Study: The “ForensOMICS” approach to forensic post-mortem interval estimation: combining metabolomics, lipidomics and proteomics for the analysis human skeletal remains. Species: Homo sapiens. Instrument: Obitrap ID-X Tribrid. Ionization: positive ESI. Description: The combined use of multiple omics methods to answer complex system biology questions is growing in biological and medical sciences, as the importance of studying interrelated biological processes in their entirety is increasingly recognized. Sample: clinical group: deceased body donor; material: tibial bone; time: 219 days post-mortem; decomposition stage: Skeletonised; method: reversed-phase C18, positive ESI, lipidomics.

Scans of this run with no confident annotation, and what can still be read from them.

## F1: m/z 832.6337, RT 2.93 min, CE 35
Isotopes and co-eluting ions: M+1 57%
89.0594 (100.0%)(C4H9O2+) 117.0905 (17.3%)(C6H13O2+) 133.0855 (83.5%) 142.1245 (13.5%) 176.1907 (13.4%) 177.1117 (19.4%)(C8H17O4+) 265.9054 (14.7%) 277.9030 (15.4%) 321.9534 (17.1%) 392.0323 (15.9%) 471.8898 (16.6%) 528.3329 (16.6%) 583.4327 (15.2%) 648.9967 (14.6%) 692.8889 (15.2%) 816.6134 (47.3%)
Result: Tentatively CCCCCCCCCCCCCCCCOCCOCCOCCOCCOCCOCCOCCOCCOCCOCCOCCOCCOCCO or a related isomer (C42H86O14, [M+NH4]+). A better scan would help confirm this. Confidence 0.51.
Ranked candidates for C42H86O14 [M+NH4]+: CCCCCCCCCCCCCCCCOCCOCCOCCOCCOCCOCCOCCOCCOCCOCCOCCOCCOCCO: 0.51 | something else: 0.49

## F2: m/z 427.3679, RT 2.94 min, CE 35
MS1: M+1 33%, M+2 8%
69.0695 (1.2%) 82.0362 (1.4%) 100.0754 (2.3%)(C5H10NO+) 111.0438 (1.4%) 118.0231 (1.3%) 118.0645 (1.5%)(C8H8N+) 129.0544 (1.3%) 132.0438 (2.6%)(C8H6NO+) 132.0802 (5.5%)(C9H10N+) 141.0768 (1.2%) 160.0751 (35.6%)(C10H10NO+) 164.9195 (1.9%) 268.3001 (3.5%)(C18H38N+ (loss of C10H9NO)) 324.3249 (4.2%)(C21H42NO+ (loss of C7H5N)) 363.3484 (1.4%) 409.3584 (3.4%) 424.7486 (1.3%) 427.3679 (100.0%)(C28H47N2O+ precursor)
Result: Tentatively CCCCCCCCC=CCCCCCCCCNCCc1c[nH]c2ccc(O)cc12 or a related isomer (C28H46N2O, [M+H]+). Confidence 0.54.
Ranked candidates for C28H46N2O [M+H]+: CCCCCCCCC=CCCCCCCCCNCCc1c[nH]c2ccc(O)cc12: 0.54 | something else: 0.46

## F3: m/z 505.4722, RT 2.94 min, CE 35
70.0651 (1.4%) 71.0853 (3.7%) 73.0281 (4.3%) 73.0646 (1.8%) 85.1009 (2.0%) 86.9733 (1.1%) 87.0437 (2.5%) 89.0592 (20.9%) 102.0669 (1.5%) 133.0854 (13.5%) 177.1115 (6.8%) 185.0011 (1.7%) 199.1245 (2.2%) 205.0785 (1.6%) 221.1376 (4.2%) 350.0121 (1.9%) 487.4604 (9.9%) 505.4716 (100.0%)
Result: Mass differences fit H2O to 487.4604. Small ions: 89.0592 C4H9O2+, 87.0437 C4H7O2+, 85.1009 C6H13+, 73.0646 C4H9O+, 73.0281 C3H5O2+, 71.0853 C5H11+, 70.0651 C4H8N+. Possible markers: 89.0592 (polyethylene glycol unit). Formula: undetermined. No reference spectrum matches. The spectrum may be mixed.

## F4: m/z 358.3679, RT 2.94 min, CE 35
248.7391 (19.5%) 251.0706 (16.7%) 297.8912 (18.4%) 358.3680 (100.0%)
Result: Best ion formula, uncertain: C22H48NO2+.

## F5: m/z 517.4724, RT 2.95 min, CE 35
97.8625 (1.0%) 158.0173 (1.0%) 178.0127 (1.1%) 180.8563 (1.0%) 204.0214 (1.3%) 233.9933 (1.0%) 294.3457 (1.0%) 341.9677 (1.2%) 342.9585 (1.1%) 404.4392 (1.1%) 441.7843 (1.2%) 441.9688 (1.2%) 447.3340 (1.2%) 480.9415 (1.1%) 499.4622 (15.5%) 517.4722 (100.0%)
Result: Mass differences fit H2O to 499.4622. Tentative formulas, best first: C33H61N2O2+ (21% of fragment height). The first would be C33H60N2O2 as [M+H]+. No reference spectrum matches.

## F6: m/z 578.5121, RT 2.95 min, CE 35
89.0594 (33.5%) 133.0857 (16.5%) 160.8758 (5.7%) 177.1113 (10.8%) 211.7507 (6.6%) 271.7130 (7.6%) 278.8170 (6.4%) 280.1196 (6.0%) 295.2266 (7.9%)(C18H31O3+) 376.3936 (79.6%)(C26H50N+) 390.4091 (100.0%)(C27H52N+ (loss of C9H16O4)) 546.4883 (29.3%)(C35H64NO3+ (loss of CH4O)) 560.5040 (25.3%)(C36H66NO3+ (loss of H2O)) 578.5199 (12.7%)
Result: Best ion formula, uncertain: C36H68NO4+. Confidence 0.82. The spectrum may be mixed.

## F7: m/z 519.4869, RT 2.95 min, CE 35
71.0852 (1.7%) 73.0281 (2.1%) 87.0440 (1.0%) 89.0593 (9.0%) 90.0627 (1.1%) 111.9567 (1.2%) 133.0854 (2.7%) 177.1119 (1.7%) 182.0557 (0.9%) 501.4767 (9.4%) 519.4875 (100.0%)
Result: Mass differences fit H2O to 501.4767. Small ions: 89.0593 C4H9O2+, 87.0440 C4H7O2+, 73.0281 C3H5O2+, 71.0852 C5H11+. Possible markers: 89.0593 (polyethylene glycol unit). Formula: undetermined. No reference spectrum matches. The spectrum may be mixed.

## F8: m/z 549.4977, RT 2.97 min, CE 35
73.0283 (11.1%)(C3H5O2+) 87.0437 (12.3%)(C4H7O2+) 89.0594 (52.3%) 93.8811 (5.4%) 105.0693 (6.8%)(C8H9+) 111.0163 (6.7%) 122.1234 (5.5%) 133.0855 (31.9%) 177.1116 (15.6%) 221.1380 (9.7%) 234.9605 (6.0%) 327.7999 (6.2%) 349.7610 (6.0%) 531.4872 (78.8%)(C34H63N2O2+ (loss of H2O)) 549.4972 (100.0%)(C34H65N2O3+ precursor)
Result: Best ion formula, uncertain: C34H65N2O3+. Confidence 0.53. The spectrum may be mixed.
Ranked candidates for C34H64N2O3 [M+H]+: CCCCCCCCCCCCC(O)C1CCC(C(O)CCCCCCCCCCCCc2ccnn2C)O1: 0.40 | something else: 0.60

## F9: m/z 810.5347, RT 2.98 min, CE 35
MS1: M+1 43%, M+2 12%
90.0579 (1.1%) 90.0616 (1.4%) 93.0695 (1.2%)(C7H9+) 97.1009 (1.9%)(C7H13+) 107.0852 (3.4%)(C8H11+) 121.1008 (1.5%)(C9H13+) 125.0592 (1.0%) 125.0957 (10.8%)(C8H13O+) 135.1164 (1.8%)(C10H15+) 139.1116 (1.8%)(C9H15O+) 143.0699 (3.8%)(C7H11O3+) 163.1113 (1.7%)(C11H15O+) 167.1064 (1.4%)(C10H15O2+) 181.1219 (27.5%)(C11H17O2+) 185.1170 (1.1%)(C10H17O3+) 195.1374 (1.4%)(C12H19O2+) 199.1325 (22.1%)(C11H19O3+) 213.1483 (1.5%)(C12H21O3+) 383.2430 (2.4%)(C21H35O6+) 397.2585 (9.9%)(C22H37O6+) 595.3819 (1.6%)(C33H55O9+) 810.5346 (100.0%)(C44H76NO12+ precursor)
Result: Tentatively CCC1CC2CCC(O2)C(C)C(=O)OC(C(C)C)CC2CCC(O2)C(C)C(=O)OC(CC)CC2CCC(O2)C(C)C(=O)OC(C)CC2CCC(O2)C(C)C(=O)O1 or a related isomer (C44H72O12, [M+NH4]+). Confidence 0.53.
Ranked candidates for C44H72O12 [M+NH4]+: Tetranactin, CCC1CC2CCC(O2)C(C)C(=O)OC(CC)CC2CCC(O2)C(C)C(=O)OC(CC)CC2CCC(O2)C(C)C(=O)OC(CC)CC2CCC(O2)C(C)C(=O)O1: 0.30 | CCC1CC2CCC(O2)C(C)C(=O)OC(C(C)C)CC2CCC(O2)C(C)C(=O)OC(CC)CC2CCC(O2)C(C)C(=O)OC(C)CC2CCC(O2)C(C)C(=O)O1: 0.15 | CCC1CC2CCC(O2)C(C)C(=O)OC(C)CC2CCC(O2)C(C)C(=O)OC(C(C)C)CC2CCC(O2)C(C)C(=O)OC(CC)CC2CCC(O2)C(C)C(=O)O1: 0.10 | something else: 0.45

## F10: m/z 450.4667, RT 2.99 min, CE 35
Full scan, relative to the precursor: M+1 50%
81.9797 (3.0%) 89.0594 (3.9%) 156.1737 (7.3%)(C10H22N+) 196.0229 (2.8%) 252.2668 (3.2%) 333.3259 (3.9%) 338.8221 (3.1%) 339.2678 (3.1%) 357.0660 (5.0%) 432.4557 (44.6%)(C30H58N+ (loss of H2O)) 450.4662 (100.0%)(C30H60NO+ precursor)
Result: Best ion formula, uncertain: C30H60NO+. A better scan would help confirm this. Confidence 0.76.
Ranked candidates for C30H59NO [M+H]+: 1-[(9Z,12Z)-octadeca-9,12-dienoxy]dodecan-2-amine, CCCCCC=CCC=CCCCCCCCCOCC(N)CCCCCCCCCC: 0.10 | 2-(decylamino)-3-tetradecylidenecyclohexan-1-ol, CCCCCCCCCCCCCC=C1CCCC(O)C1NCCCCCCCCCC: 0.05 | something else: 0.85

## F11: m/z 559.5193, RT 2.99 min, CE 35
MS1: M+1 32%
89.0593 (3.0%) 276.2677 (1.7%)(C19H34N+) 277.2636 (2.6%)(C18H33N2+) 286.7294 (1.2%) 328.3573 (1.3%)(C21H46NO+) 330.2540 (1.3%)(C22H34O2+•) 363.3018 (2.7%) 541.4689 (2.4%) 541.5103 (2.1%) 559.5203 (100.0%)(C36H67N2O2+ precursor)
Result: Best ion formula, uncertain: C36H67N2O2+. A better scan would help confirm this. Confidence 0.69.

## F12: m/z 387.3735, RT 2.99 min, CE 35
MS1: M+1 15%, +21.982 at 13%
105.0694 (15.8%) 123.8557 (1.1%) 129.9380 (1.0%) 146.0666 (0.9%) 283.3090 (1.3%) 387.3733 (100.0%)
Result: Small ions: 105.0694 C8H9+. Tentative formulas, best first: C26H47N2+ (63% of fragment height). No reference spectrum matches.

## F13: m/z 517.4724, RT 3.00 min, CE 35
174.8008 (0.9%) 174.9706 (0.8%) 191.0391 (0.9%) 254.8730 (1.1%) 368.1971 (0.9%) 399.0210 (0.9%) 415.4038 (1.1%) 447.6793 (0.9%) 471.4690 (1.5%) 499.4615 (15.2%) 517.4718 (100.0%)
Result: Mass differences fit H2O to 499.4615. Tentative formulas, best first: C33H61N2O2+ (38% of fragment height); C31H66O3P+ (48% of fragment height). The first would be C33H60N2O2 as [M+H]+. Under C33H61N2O2+: assigned ions: 499.4615 C33H59N2O+, 415.4038 C28H51N2+. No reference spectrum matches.

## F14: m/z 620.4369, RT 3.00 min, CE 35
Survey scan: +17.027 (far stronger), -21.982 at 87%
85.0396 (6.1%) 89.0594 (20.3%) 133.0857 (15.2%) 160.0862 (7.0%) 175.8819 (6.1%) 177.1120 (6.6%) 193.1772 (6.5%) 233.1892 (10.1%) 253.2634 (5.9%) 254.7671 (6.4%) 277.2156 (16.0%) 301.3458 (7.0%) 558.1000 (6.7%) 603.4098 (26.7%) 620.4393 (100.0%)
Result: Mass differences fit NH3 to 603.4098. Small ions: 160.0862 C9H10N3+, 89.0594 C4H9O2+, 85.0396 C3H5N2O+. Possible markers: 89.0594 (polyethylene glycol unit). Formula: undetermined. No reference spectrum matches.

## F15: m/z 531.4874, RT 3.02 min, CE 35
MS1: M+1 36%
75.1067 (0.6%) 90.0256 (0.6%) 115.0176 (0.6%) 123.9018 (0.7%) 254.0712 (0.8%) 323.3495 (0.7%) 350.0687 (0.7%) 415.4477 (0.7%) 513.4767 (7.2%)(C34H61N2O+ (loss of H2O)) 526.2912 (0.7%) 531.4869 (100.0%)(C34H63N2O2+ precursor)
Result: Best ion formula, uncertain: C34H63N2O2+. Confidence 0.65.

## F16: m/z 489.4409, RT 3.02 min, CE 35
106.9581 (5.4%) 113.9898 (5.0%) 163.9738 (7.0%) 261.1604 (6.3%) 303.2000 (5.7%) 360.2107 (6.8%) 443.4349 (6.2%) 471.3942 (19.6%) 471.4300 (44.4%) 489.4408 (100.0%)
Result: Best ion formula, uncertain: C31H57N2O2+.

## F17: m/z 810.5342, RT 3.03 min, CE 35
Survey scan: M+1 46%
90.0610 (1.3%) 93.0695 (1.5%) 97.1008 (2.2%)(C7H13+) 107.0851 (3.9%)(C8H11+) 125.0956 (15.7%)(C8H13O+) 128.9960 (1.3%) 135.1165 (2.9%)(C10H15+) 139.1113 (2.6%)(C9H15O+) 143.0698 (4.4%)(C7H11O3+) 181.1216 (42.8%)(C11H17O2+) 195.1380 (1.8%)(C12H19O2+) 199.1322 (26.1%)(C11H19O3+) 213.2055 (1.6%) 317.8555 (1.8%) 322.1227 (1.7%)(C23H16NO+) 323.7785 (1.5%) 341.2798 (1.6%) 345.0593 (1.9%)(C17H13O8+) 383.2432 (2.1%) 397.2588 (9.8%)(C22H37O6+) 636.2761 (1.9%) 810.5344 (100.0%)(C44H76NO12+ precursor)
Result: Tentatively CCC1CC2CCC(O2)C(C)C(=O)OC(C(C)C)CC2CCC(O2)C(C)C(=O)OC(CC)CC2CCC(O2)C(C)C(=O)OC(C)CC2CCC(O2)C(C)C(=O)O1 or a related isomer (C44H72O12, [M+NH4]+). Confidence 0.53.
Ranked candidates for C44H72O12 [M+NH4]+: Tetranactin, CCC1CC2CCC(O2)C(C)C(=O)OC(CC)CC2CCC(O2)C(C)C(=O)OC(CC)CC2CCC(O2)C(C)C(=O)OC(CC)CC2CCC(O2)C(C)C(=O)O1: 0.30 | CCC1CC2CCC(O2)C(C)C(=O)OC(C(C)C)CC2CCC(O2)C(C)C(=O)OC(CC)CC2CCC(O2)C(C)C(=O)OC(C)CC2CCC(O2)C(C)C(=O)O1: 0.15 | CCC1CC2CCC(O2)C(C)C(=O)OC(C)CC2CCC(O2)C(C)C(=O)OC(C(C)C)CC2CCC(O2)C(C)C(=O)OC(CC)CC2CCC(O2)C(C)C(=O)O1: 0.10 | something else: 0.45

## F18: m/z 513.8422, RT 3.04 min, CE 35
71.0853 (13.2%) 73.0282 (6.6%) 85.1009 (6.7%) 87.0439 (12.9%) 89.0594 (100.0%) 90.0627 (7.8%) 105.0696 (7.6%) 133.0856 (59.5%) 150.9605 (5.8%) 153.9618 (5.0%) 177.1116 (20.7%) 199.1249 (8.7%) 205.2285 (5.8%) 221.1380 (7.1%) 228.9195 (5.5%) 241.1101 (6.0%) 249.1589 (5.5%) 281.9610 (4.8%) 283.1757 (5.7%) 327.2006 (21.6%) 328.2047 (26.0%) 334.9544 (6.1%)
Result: Reads as inorganic or metal-containing ion. A better scan would help confirm this. Confidence 0.78.

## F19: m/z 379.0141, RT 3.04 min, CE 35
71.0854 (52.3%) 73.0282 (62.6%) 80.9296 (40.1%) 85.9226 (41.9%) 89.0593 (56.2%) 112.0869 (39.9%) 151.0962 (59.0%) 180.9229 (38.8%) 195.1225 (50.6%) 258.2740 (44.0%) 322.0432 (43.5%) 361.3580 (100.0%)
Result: Reads as inorganic or metal-containing ion. A better scan would help confirm this. Confidence 0.78.

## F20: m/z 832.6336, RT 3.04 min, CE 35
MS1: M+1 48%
89.0593 (100.0%)(C4H9O2+) 90.8837 (18.1%) 94.0204 (22.1%) 94.0237 (18.2%) 98.0437 (16.7%) 99.0016 (17.4%) 115.1215 (21.2%) 133.0854 (63.5%) 141.9792 (26.1%) 165.0627 (28.4%) 177.1114 (37.9%)(C8H17O4+) 183.2108 (27.2%)(C13H27+) 356.9783 (36.0%) 478.5110 (32.0%)
Result: Best ion formula, uncertain: C42H90NO14+. A better scan would help confirm this. Confidence 0.81.

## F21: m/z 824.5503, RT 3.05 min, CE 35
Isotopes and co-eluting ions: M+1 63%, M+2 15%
107.0851 (3.4%)(C8H11+) 121.1007 (2.6%)(C9H13+) 125.0591 (2.2%)(C7H9O2+) 125.0956 (10.3%)(C8H13O+) 135.1165 (2.5%)(C10H15+) 139.1112 (8.2%)(C9H15O+) 143.0697 (8.3%)(C7H11O3+) 167.1062 (4.3%)(C10H15O2+) 181.1218 (26.8%)(C11H17O2+) 185.1169 (3.8%)(C10H17O3+) 195.1375 (14.6%)(C12H19O2+) 199.1323 (18.1%)(C11H19O3+) 213.1480 (12.1%)(C12H21O3+) 215.7882 (2.1%) 227.1996 (2.7%)(C14H27O2+) 255.2308 (5.2%)(C16H31O2+) 293.7711 (2.2%) 383.2421 (3.3%)(C21H35O6+) 397.2578 (6.6%)(C22H37O6+) 411.2744 (2.6%)(C23H39O6+) 592.8455 (2.2%) 824.5504 (100.0%)(C45H78NO12+ precursor)
Result: Tentatively CCC1CC2CCC(O2)C(C)C(=O)OC(C)CC2CCC(O2)C(C)C(=O)OC(C(C)C)CC2CCC(O2)C(C)C(=O)OC(C(C)C)CC2CCC(O2)C(C)C(=O)O1 or a related isomer (C45H74O12, [M+NH4]+). Confidence 0.52.
Ranked candidates for C45H74O12 [M+NH4]+: CCC1CC2CCC(O2)C(C)C(=O)OC(C)CC2CCC(O2)C(C)C(=O)OC(C(C)C)CC2CCC(O2)C(C)C(=O)OC(C(C)C)CC2CCC(O2)C(C)C(=O)O1: 0.21 | CCC1CC2CCC(O2)C(C)C(=O)OC(C(C)C)CC2CCC(O2)C(C)C(=O)OC(C(C)C)CC2CCC(O2)C(C)C(=O)OC(C)CC2CCC(O2)C(C)C(=O)O1: 0.16 | CCC1CC2CCC(O2)C(C)C(=O)OC(CC)CC2CCC(O2)C(C)C(=O)OC(C(C)C)CC2CCC(O2)C(C)C(=O)OC(CC)CC2CCC(O2)C(C)C(=O)O1 (in silico): 0.06 | something else: 0.57

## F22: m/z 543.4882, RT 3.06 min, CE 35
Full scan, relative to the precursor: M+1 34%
89.0594 (3.0%) 133.0855 (2.3%) 134.1710 (1.2%) 151.8716 (1.1%) 221.8815 (1.2%) 231.9816 (1.5%) 525.3546 (1.6%) 525.4780 (8.0%)(C35H61N2O+ (loss of H2O)) 543.4879 (100.0%)(C35H63N2O2+ precursor)
Result: Best ion formula, uncertain: C35H63N2O2+. A better scan would help confirm this. Confidence 0.72.
